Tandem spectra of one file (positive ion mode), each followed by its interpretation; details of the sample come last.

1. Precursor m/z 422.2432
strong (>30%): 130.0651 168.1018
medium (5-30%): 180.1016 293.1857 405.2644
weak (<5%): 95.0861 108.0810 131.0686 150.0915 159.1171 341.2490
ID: Peaks explained: 293.1857 C16H25N2O3+, 180.1016 C10H14NO2+, 168.1018 C9H14NO2+, 130.0651 C9H8N+, 95.0861 C7H11+. C25H32N3O3+; most likely C25H31N3O3 as [M+H]+. No structure assigned. It comes off at 4.9 min.

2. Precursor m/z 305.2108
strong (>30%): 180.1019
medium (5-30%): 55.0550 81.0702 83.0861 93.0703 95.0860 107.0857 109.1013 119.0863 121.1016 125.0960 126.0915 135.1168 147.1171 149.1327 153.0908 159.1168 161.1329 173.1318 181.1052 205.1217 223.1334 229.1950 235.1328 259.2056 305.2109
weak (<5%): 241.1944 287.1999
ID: Fragments: 235.1328 C14H19O3+, 229.1950 C17H25+, 223.1334 C13H19O3+, 159.1168 C12H15+, 149.1327 C11H17+, 147.1171 C11H15+. C19H29O3+; most likely C19H28O3 as [M+H]+. No structure assigned. It comes off at 4.9 min.

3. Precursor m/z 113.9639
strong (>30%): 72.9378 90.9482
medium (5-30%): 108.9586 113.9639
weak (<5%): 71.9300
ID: Reads as iron adduct ion (FeC2H4NO+). It comes off at 5.0 min.

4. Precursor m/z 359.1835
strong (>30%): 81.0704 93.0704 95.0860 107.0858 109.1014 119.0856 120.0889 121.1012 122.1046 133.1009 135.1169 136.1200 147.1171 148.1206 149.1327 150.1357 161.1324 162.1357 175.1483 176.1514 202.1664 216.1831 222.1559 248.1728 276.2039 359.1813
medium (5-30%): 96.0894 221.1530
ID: C19H28NaO5+; most likely C19H28O5 as [M+Na]+. No structure assigned. A better scan would help confirm this. It comes off at 5.0 min.

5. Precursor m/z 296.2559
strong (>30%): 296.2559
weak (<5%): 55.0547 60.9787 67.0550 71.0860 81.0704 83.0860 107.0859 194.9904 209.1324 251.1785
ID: C16H35NNaO2+; most likely C16H35NO2 as [M+Na]+. No structure assigned. Another ion of the same compound would help confirm this. It comes off at 5.0 min.

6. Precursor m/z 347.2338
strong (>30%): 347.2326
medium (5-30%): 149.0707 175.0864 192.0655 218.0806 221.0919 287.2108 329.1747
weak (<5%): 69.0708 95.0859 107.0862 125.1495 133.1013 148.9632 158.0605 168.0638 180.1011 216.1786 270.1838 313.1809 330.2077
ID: Fragments: 221.0919 C11H13N2O3+, 218.0806 C12H12NO3+. C20H31N2O3+; most likely C20H30N2O3 as [M+H]+. No structure assigned. It comes off at 5.0 min.

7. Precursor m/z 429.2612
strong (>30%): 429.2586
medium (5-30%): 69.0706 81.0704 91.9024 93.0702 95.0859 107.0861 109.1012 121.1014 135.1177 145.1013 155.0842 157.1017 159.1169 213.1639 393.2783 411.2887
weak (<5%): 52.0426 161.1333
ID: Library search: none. No confident formula. Fragments with one fitting formula: 159.1169 C12H15+, 121.1014 C9H13+, 107.0861 C8H11+, 95.0859 C7H11+, 93.0702 C7H9+. It comes off at 5.0 min.

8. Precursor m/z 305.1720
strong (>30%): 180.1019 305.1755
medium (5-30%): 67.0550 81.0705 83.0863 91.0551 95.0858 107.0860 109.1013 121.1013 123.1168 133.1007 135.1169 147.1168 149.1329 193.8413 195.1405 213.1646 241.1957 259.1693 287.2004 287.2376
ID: Assigned ions: 259.1693 C17H23O2+, 147.1168 C11H15+, 121.1013 C9H13+, 95.0858 C7H11+. Best ion formula, uncertain: C18H25O4+. It comes off at 5.0 min.

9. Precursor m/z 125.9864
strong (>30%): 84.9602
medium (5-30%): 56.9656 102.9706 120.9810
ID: Reads as calcium adduct ion (CaC3H4NO2+). It comes off at 5.1 min.

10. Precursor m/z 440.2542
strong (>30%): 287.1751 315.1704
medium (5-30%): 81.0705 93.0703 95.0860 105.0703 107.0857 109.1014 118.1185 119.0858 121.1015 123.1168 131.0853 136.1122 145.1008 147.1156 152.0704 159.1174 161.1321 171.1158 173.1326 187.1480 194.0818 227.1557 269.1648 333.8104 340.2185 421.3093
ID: Best ion formula, uncertain: C25H34N3O4+. This spectrum alone may not be enough to confirm it. It comes off at 5.1 min.

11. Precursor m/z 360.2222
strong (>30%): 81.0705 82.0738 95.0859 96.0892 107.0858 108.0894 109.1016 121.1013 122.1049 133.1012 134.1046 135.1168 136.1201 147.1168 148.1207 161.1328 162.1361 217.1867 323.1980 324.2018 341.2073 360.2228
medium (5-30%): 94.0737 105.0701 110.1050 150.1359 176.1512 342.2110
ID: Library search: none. No confident formula. Precursor loses 2 H2O to 324.2018. Fragments with one fitting formula: 135.1168 C10H15+, 109.1016 C8H13+, 107.0858 C8H11+, 95.0859 C7H11+, 81.0705 C6H9+. It comes off at 5.1 min.

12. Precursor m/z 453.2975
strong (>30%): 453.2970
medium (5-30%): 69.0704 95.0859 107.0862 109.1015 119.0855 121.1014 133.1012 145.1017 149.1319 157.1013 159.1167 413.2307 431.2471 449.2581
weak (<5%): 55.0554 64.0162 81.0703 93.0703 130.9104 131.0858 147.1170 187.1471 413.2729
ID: Best ion formula, uncertain: C27H42NaO4+. Another ion of the same compound would help confirm this. It comes off at 5.1 min.

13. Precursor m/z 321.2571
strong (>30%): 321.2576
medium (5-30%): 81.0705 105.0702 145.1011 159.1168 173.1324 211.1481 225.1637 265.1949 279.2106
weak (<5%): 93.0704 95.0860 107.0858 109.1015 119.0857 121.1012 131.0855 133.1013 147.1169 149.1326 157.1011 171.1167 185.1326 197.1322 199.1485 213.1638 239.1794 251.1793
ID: Best ion formula, uncertain: C24H33+. A better scan would help confirm this. It comes off at 5.1 min.
Structure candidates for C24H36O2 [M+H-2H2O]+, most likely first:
CC12CCC(O)CC1=CC(O)C1C2CCC2(C)C(C3=CCCC3)CCC12, p=26%
CC#CC(C)(O)C1CCC2C3CC=C4CC(O)CCC4(C)C3CCC21C, p=5%
CC12CCC(C3=CCCC3)CC1=CC(O)C1C2CCC2(C)C(O)CCC12, p=5%
C=CCC1(O)CC2C3CC=C4CC(O)CCC4(C)C3CCC2(C)C1=CC, p=3%
other, p=61%

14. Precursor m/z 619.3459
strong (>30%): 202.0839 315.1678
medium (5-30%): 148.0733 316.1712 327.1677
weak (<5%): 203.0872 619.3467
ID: Assigned ions: 202.0839 C10H13NNaO2+, 148.0733 C7H11NNaO+. Likely Stercobilinogen, CCC1C(=O)NC(Cc2[nH]c(Cc3[nH]c(CC4NC(=O)C(C)C4CC)c(C)c3CCC(=O)O)c(CCC(=O)O)c2C)C1C (C33H48N4O6, [M+Na]+). It comes off at 5.1 min.
Structure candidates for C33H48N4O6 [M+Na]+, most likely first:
Stercobilinogen, CCC1C(=O)NC(Cc2[nH]c(Cc3[nH]c(CC4NC(=O)C(C)C4CC)c(C)c3CCC(=O)O)c(CCC(=O)O)c2C)C1C, p=77%
other, p=23%

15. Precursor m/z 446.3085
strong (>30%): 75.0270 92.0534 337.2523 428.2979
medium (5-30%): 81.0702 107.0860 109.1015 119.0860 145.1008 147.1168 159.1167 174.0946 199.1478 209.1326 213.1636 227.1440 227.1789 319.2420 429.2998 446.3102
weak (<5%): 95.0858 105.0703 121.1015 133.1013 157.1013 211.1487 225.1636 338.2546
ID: Main product ions: 428.2979 C27H42NOS+, 337.2523 C24H33O+, 92.0534 C3H10NS+, 75.0270 C3H7S+. Tentatively CSCCNC(=O)CCC(C)C1CCC2C3C(O)CC4CC(O)CCC4(C)C3CC(O)C12C (C27H47NO4S, [M+H-2H2O]+). It comes off at 5.1 min.
Structure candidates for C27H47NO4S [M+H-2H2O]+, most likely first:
CSCCNC(=O)CCC(C)C1CCC2C3C(O)CC4CC(O)CCC4(C)C3CC(O)C12C, p=67%
other, p=33%

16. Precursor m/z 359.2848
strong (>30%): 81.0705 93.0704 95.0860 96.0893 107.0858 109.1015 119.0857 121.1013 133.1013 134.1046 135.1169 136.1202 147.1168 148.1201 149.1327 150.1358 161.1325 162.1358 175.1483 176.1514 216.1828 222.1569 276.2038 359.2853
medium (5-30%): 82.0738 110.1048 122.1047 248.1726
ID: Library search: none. No confident formula. Fragments with one fitting formula: 135.1169 C10H15+, 109.1015 C8H13+, 107.0858 C8H11+, 95.0860 C7H11+, 81.0705 C6H9+. It comes off at 5.1 min.

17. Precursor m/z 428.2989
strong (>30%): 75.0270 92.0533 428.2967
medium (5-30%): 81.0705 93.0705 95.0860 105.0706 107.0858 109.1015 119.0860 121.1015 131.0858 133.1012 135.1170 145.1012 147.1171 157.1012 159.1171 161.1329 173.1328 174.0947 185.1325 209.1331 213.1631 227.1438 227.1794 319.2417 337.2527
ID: Best ion formula, uncertain: C27H42NOS+. It comes off at 5.2 min.
Structure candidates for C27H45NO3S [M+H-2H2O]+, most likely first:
CSCCNC(=O)CCC(C)C1CCC2C3C=CC4CC(O)CCC4(C)C3CC(O)C12C (in silico), p=19%
other, p=81%

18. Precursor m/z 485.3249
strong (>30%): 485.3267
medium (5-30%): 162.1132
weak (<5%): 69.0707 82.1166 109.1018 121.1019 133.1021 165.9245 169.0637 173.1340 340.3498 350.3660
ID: Best ion formula, uncertain: C30H45O5+. A better scan would help confirm this. It comes off at 5.2 min.

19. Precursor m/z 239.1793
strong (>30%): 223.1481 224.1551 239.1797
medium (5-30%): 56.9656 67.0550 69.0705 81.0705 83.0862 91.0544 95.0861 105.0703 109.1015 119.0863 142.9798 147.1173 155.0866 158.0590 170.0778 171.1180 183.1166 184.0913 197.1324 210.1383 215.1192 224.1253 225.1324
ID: Main product ions: 223.1481 C17H19+, 183.1166 C14H15+, 109.1015 C8H13+. Best ion formula, uncertain: C18H23+. It comes off at 5.2 min.

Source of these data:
Sample origin: Rattus norvegicus
MS platform: Q Exactive
Treatment: prebiotic diet (GOS and polydextrose)
Time: time point 2
Method: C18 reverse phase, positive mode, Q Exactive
Extract: methanol-water methanol-water (1:1)
Material: feces
Strain: Sprague Dawley
Latitude and longitude as deposited: 42.06 N, 87.67 W
Title: ONR Primary - Stool and Plasma
Tags: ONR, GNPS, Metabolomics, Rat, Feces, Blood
